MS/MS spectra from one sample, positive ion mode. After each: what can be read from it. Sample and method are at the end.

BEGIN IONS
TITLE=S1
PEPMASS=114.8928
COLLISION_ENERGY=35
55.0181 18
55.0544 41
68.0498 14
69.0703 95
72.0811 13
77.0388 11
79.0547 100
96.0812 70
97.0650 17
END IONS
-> No confident match or formula. The spectrum may be mixed. Elutes at 1169 s.

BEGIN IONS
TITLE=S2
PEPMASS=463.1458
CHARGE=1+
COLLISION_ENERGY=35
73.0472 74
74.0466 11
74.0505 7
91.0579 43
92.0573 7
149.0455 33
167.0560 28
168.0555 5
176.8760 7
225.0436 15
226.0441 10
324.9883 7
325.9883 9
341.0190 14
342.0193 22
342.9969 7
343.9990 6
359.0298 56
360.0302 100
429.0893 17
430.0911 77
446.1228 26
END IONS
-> Reads as siloxane background ion. (p = 0.95). Elutes at 1170 s.

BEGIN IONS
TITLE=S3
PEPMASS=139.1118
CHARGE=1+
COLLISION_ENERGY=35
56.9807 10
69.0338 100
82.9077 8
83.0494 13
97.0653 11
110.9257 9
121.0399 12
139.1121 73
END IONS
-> [M+H]+ of C9H14O; best candidate, uncertain: Isophorone, CC1=CC(=O)CC(C)(C)C1. (p = 0.51). Elutes at 1170 s.
Assigned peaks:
139.1121 C9H15O+ precursor
97.0653 C6H9O+ (loss of C3H6)
83.0494 C5H7O+ (loss of C4H8)
69.0338 C4H5O+ (loss of C5H10)
Ranked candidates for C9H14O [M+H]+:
Isophorone, CC1=CC(=O)CC(C)(C)C1: 0.51
3,4,5-trimethylcyclohex-2-en-1-one, CC1=CC(=O)CC(C)C1C: 0.07
4-ethyl-3,4-dimethylcyclopent-2-en-1-one, CCC1(C)CC(=O)C=C1C: 0.05
5-ethyl-3-methylcyclohex-2-en-1-one, CCC1CC(=O)C=C(C)C1: 0.03
something else: 0.34

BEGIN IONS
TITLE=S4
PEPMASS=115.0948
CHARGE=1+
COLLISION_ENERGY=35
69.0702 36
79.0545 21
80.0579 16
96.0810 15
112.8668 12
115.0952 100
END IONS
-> [M+H]+ of C6H11NO; best candidate, uncertain: Caprolactam, OC1=NCCCCC1. What was isolated is the M+1 isotope of that ion. (p = 0.68) The spectrum may be mixed. Elutes at 1170 s.

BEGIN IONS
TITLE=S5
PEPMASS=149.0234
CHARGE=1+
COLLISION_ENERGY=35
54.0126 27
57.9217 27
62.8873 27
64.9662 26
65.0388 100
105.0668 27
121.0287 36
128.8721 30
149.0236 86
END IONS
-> Composition C8H5O3+; not identified further. Elutes at 1170 s.

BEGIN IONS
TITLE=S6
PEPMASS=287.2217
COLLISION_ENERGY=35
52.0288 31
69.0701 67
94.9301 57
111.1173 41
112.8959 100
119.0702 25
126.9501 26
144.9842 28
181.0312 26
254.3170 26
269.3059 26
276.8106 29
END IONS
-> Tentative composition C16H31O4+. A better scan would help confirm this. Much of the strong signal is not assigned to this ion. Elutes at 1170 s.

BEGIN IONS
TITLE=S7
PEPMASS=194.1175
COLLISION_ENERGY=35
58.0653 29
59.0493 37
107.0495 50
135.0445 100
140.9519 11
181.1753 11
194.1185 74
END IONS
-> Tentatively (4-carboxyphenyl)methyl-trimethylazanium, C[N+](C)(C)Cc1ccc(C(=O)O)cc1 or a related isomer (C11H16NO2, [M]+). (p = 0.52). Elutes at 1170 s.
Assigned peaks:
194.1185 C11H16NO2+ precursor
135.0445 C8H7O2+ (loss of C3H9N)
107.0495 C7H7O+ (loss of C4H9NO)
59.0493 C3H7O+ (loss of C8H9NO)
58.0653 C3H8N+ (loss of C8H8O2)
Ranked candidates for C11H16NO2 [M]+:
(4-carboxyphenyl)methyl-trimethylazanium, C[N+](C)(C)Cc1ccc(C(=O)O)cc1: 0.33
(3-carboxyphenyl)methyl-trimethylazanium, C[N+](C)(C)Cc1cccc(C(=O)O)c1: 0.06
something else: 0.61

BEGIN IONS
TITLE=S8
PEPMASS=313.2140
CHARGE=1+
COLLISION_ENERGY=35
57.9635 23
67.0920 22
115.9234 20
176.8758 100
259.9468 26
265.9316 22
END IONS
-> Composition C16H34KO3+; not identified further. This ion alone may not settle the call. Much of the strong signal is not assigned to this ion. Elutes at 1170 s.

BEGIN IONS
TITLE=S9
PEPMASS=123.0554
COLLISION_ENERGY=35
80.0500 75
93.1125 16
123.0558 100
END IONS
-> Likely formula C6H6N2O ([M+H]+, ion C6H7N2O+). A better scan would help confirm this. (p = 0.81). Elutes at 1170 s.
Assigned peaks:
123.0558 C6H7N2O+ precursor
80.0500 C5H6N+ (loss of HNCO)
Ranked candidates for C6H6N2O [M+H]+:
Nicotinamide, NC(=O)c1cccnc1: 0.44
Isonicotinamide, NC(=O)c1ccncc1: 0.21
4H-pyrrolo[1,2-e][1,2,5]oxadiazine, C1=NOc2cccn2C1: 0.08
something else: 0.27

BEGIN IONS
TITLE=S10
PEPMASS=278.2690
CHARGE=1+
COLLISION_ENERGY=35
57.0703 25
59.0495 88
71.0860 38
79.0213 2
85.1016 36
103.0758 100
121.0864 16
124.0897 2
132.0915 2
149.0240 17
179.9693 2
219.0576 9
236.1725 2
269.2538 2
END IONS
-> Tentatively 1-[2-(2-methoxyethoxy)ethoxy]decane, CCCCCCCCCCOCCOCCOC or a related isomer (C15H32O3, [M+NH4]+). Class: Organooxygen compounds. (p = 0.52). Elutes at 1171 s.
Assigned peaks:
121.0864 C5H13O3+ (loss of C10H23N)
103.0758 C5H11O2+ (loss of C10H25NO)
85.1016 C6H13+ (loss of C9H23NO3)
71.0860 C5H11+
59.0495 C3H7O+
57.0703 C4H9+
Ranked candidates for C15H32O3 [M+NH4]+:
1-[2-(2-methoxyethoxy)ethoxy]decane, CCCCCCCCCCOCCOCCOC: 0.52
2-(1-decoxypropan-2-yloxy)ethanol, CCCCCCCCCCOCC(C)OCCO: 0.04
something else: 0.44

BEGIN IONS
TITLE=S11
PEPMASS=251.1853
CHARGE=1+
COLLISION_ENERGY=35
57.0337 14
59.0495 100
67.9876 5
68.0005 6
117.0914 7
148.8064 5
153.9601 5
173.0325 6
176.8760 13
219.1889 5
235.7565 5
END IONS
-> [M+H]+ of C12H26O5; best candidate, uncertain: Tetrapropylene glycol, CC(O)COC(C)COC(C)COC(C)CO. A better scan would help confirm this. (p = 0.58). Elutes at 1171 s.
Assigned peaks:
117.0914 C6H13O2+ (loss of C6H14O3)
59.0495 C3H7O+ (loss of C9H20O4)
57.0337 C3H5O+ (loss of C9H22O4)
Ranked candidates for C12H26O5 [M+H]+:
Tetrapropylene glycol, CC(O)COC(C)COC(C)COC(C)CO: 0.58
CC(O)COC(C)COCC(C)OCC(C)O: 0.05
something else: 0.37

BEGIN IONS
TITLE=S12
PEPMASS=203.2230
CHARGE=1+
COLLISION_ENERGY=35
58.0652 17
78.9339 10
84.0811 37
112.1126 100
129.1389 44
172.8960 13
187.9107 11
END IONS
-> Best structure, with high confidence: Spermine, NCCCNCCCCNCCCN (C10H26N4, [M+H]+). Much of the strong signal is not assigned to this ion. Elutes at 1172 s.

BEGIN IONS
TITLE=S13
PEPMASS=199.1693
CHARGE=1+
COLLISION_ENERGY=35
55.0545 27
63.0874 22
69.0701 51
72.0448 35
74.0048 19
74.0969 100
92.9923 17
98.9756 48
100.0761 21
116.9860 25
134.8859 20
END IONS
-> Likely formula C12H22O2 ([M+H]+, ion C12H23O2+). Much of the strong signal is not assigned to this ion. The spectrum may be mixed. Elutes at 1172 s.

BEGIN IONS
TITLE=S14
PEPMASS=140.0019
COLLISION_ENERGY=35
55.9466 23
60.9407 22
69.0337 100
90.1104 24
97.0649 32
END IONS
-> No annotation. Elutes at 1172 s.

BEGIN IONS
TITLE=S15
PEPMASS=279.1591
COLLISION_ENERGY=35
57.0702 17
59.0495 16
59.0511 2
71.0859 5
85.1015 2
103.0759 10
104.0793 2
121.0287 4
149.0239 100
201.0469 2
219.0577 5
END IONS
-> Tentatively Dibutyl phthalate, CCCCOC(=O)c1ccccc1C(=O)OCCCC or a related isomer (C16H22O4, [M+H]+). Class: Benzene and substituted derivatives. (p = 0.54). Elutes at 1173 s.
Assigned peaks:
149.0239 C8H5O3+ (loss of C8H18O)
121.0287 C7H5O2+ (loss of C9H18O2)
103.0759 C5H11O2+ (loss of C11H12O2)
71.0859 C5H11+
59.0495 C3H7O+
57.0702 C4H9+
Ranked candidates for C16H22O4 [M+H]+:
Dibutyl phthalate, CCCCOC(=O)c1ccccc1C(=O)OCCCC: 0.54
Diisobutyl phthalate, CC(C)COC(=O)c1ccccc1C(=O)OCC(C)C: 0.06
something else: 0.40

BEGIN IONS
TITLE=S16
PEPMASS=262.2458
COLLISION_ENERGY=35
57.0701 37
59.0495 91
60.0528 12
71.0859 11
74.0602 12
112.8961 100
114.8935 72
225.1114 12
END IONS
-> Composition C15H33O3+; not identified further. What was isolated is the M+1 isotope of that ion. Elutes at 1174 s.

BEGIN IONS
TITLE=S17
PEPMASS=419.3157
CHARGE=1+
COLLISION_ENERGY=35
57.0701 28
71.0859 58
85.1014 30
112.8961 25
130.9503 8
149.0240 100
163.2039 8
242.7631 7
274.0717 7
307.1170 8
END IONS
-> Candidate ion formulas, none certain: C26H43O4+ (score 0.76, explains 60%). If right, neutral C26H42O4, [M+H]+. Under C26H43O4+: fragments: 149.0240 C8H5O3+, 85.1014 C6H13+, 71.0859 C5H11+, 57.0701 C4H9+. Elutes at 1174 s.

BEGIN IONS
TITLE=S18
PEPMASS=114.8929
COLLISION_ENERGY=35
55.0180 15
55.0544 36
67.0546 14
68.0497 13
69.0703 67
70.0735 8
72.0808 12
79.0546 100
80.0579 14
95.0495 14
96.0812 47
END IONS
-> Unknown. The spectrum may be mixed. Elutes at 1174 s.

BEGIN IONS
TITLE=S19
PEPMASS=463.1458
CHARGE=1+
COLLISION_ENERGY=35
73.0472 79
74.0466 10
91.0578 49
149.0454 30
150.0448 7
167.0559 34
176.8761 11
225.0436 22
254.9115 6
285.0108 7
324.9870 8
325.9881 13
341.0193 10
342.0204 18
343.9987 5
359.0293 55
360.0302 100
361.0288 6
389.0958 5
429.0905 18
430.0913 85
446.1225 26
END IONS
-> Reads as siloxane background ion. (p = 0.95). Elutes at 1175 s.

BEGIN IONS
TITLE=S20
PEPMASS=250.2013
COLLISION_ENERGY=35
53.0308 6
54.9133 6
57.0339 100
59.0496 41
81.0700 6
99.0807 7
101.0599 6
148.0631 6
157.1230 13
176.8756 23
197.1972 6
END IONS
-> Tentative composition C12H28NO4+. (p = 0.67). Elutes at 1175 s.
Assigned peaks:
157.1230 C9H17O2+ (loss of C3H11NO2)
101.0599 C5H9O2+ (loss of C7H19NO2)
99.0807 C6H11O+ (loss of C6H17NO3)
81.0700 C6H9+ (loss of C6H19NO4)
59.0496 C3H7O+ (loss of C9H21NO3)
57.0339 C3H5O+ (loss of C9H23NO3)
Ranked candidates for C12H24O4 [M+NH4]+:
C=CCOCC(C)OCC(C)OCC(C)O: 0.31
2-[2-(2-prop-2-enoxypropoxy)propoxy]propan-1-ol, C=CCOC(C)COC(C)COC(C)CO: 0.05
something else: 0.64

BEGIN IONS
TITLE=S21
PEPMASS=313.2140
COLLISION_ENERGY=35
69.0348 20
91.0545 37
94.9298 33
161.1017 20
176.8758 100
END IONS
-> Composition C16H34KO3+; not identified further. This ion alone may not settle the call. Much of the strong signal is not assigned to this ion. Elutes at 1176 s.

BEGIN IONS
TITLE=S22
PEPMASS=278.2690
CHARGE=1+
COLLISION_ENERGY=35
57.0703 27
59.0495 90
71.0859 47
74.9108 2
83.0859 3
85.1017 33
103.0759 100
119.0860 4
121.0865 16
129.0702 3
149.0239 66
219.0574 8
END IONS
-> Tentatively 1-[2-(2-methoxyethoxy)ethoxy]decane, CCCCCCCCCCOCCOCCOC or a related isomer (C15H32O3, [M+NH4]+). Class: Organooxygen compounds. (p = 0.52). Elutes at 1176 s.
Assigned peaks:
121.0865 C5H13O3+ (loss of C10H23N)
103.0759 C5H11O2+ (loss of C10H25NO)
85.1017 C6H13+ (loss of C9H23NO3)
71.0859 C5H11+
59.0495 C3H7O+
57.0703 C4H9+
Ranked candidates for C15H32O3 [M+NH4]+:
1-[2-(2-methoxyethoxy)ethoxy]decane, CCCCCCCCCCOCCOCCOC: 0.52
2-(1-decoxypropan-2-yloxy)ethanol, CCCCCCCCCCOCC(C)OCCO: 0.04
something else: 0.44

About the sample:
Source: Vibrio cholerae
Mass spectrometer: Thermo Fusion Orbitrap
Material: bacterial cells
Strain: N16961 background
Method: hilic pos
Sample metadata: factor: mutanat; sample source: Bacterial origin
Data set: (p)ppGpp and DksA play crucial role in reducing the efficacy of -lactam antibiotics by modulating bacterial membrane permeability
